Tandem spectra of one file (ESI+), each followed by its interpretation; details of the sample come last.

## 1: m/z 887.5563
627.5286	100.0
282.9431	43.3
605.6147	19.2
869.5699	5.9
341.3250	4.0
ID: Likely the lipid PI 38:4 (C47H83O13P, [M+H]+). Retention time: 30.6 min.

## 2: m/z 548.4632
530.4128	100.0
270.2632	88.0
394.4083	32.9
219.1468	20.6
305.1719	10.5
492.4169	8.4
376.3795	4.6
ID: Tentative composition C34H62NO4+. A better scan would help confirm this. Some main peaks are unassigned, so the spectrum may be mixed. Retention time: 31.1 min.

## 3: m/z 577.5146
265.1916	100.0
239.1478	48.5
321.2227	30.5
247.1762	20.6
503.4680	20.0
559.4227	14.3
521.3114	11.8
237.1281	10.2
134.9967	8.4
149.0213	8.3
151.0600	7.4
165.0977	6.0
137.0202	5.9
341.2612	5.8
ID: Composition C37H69O4+; not identified further. A better scan would help confirm this. Retention time: 31.2 min.

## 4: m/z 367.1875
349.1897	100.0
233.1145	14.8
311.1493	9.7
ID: Composition C23H27O4+; not identified further. A better scan would help confirm this. Some main peaks are unassigned, so the spectrum may be mixed. Retention time: 31.2 min.

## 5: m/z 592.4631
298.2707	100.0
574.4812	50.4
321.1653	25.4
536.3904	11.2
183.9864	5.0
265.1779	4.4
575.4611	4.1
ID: Likely formula C32H66NO6P ([M+H]+, ion C32H67NO6P+). Class: Glycerophospholipids. A better scan would help confirm this. Retention time: 31.3 min.

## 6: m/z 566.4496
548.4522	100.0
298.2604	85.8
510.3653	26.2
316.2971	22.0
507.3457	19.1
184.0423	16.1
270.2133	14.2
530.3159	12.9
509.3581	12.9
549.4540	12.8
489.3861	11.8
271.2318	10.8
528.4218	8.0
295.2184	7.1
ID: Composition C30H65NO6P+; not identified further. A better scan would help confirm this. Retention time: 31.3 min.

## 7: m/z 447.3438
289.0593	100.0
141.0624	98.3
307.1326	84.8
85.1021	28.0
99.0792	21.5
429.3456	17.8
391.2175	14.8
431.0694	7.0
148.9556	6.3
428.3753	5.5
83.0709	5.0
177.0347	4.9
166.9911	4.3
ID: Tentative composition C28H47O4+. Some main peaks are unassigned, so the spectrum may be mixed. Retention time: 31.5 min.

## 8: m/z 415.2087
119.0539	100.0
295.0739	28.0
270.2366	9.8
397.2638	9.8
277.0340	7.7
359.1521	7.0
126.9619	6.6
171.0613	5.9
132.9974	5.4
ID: Tentative composition C24H31O6+. A better scan would help confirm this. Retention time: 31.5 min.

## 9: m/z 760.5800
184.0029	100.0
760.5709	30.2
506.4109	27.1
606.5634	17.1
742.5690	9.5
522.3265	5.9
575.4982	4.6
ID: Tentative composition C42H83NO8P+. A better scan would help confirm this. Retention time: 31.5 min.

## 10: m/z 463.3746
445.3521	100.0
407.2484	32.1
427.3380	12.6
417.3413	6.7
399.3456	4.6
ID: Composition C29H51O4+; not identified further. A better scan would help confirm this. Some main peaks are unassigned, so the spectrum may be mixed. Retention time: 31.6 min.

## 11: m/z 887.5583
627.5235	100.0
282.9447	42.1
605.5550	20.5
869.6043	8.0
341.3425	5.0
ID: Composition C45H85NaO13P+; not identified further. A better scan would help confirm this. Retention time: 31.6 min.

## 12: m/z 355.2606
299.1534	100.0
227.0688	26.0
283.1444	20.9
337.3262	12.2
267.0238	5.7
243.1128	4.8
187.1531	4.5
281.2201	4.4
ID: Tentative composition C24H35O2+. A better scan would help confirm this. Some main peaks are unassigned, so the spectrum may be mixed. Retention time: 31.8 min.

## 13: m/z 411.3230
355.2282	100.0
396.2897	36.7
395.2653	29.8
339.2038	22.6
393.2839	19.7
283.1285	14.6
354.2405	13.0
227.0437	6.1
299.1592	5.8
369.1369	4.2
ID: Tentative composition C28H43O2+. A better scan would help confirm this. Some main peaks are unassigned, so the spectrum may be mixed. Retention time: 31.8 min.

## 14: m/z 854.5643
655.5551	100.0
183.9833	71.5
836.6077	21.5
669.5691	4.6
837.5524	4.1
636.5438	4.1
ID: Tentative composition C50H81NO8P+. A better scan would help confirm this. Retention time: 31.8 min.

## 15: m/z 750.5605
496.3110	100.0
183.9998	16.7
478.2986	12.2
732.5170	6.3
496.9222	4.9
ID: A weak lead: PC 32:0;O, C40H80NO9P, [M+H]+. A better scan would help confirm this. Retention time: 31.9 min.

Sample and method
Source: Homo sapiens
Acquired on: LTQ Orbitrap Velos
Preparation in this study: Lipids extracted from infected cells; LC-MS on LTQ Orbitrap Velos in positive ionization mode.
Strain: 2B4
Method: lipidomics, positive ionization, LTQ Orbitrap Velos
Treatment: mock infection
Time: 0 h post-infection
Material: cells
Dose: MOI 5
Title: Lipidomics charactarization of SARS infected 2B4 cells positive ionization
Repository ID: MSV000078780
